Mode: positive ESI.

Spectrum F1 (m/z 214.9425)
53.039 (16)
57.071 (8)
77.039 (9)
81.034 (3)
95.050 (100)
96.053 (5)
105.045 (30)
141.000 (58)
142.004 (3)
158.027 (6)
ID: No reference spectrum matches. Formula: undetermined. The spectrum may be mixed. Observed at 15.0 min. Collision energy 50.

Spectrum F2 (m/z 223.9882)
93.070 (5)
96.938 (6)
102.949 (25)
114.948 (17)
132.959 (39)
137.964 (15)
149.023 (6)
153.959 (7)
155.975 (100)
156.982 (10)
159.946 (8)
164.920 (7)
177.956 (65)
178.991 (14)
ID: Reads as inorganic or metal-containing ion. Confidence 0.80. Observed at 15.1 min. Collision energy 50.

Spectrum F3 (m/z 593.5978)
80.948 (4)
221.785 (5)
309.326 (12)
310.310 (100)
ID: The ion is C38H77N2O2+. Observed at 15.1 min. Collision energy 50.

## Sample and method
MS platform: Thermo Q Exactive HF hybrid Orbitrap
Run type: pooled QC
Run details: material: Phytoplankton
Project: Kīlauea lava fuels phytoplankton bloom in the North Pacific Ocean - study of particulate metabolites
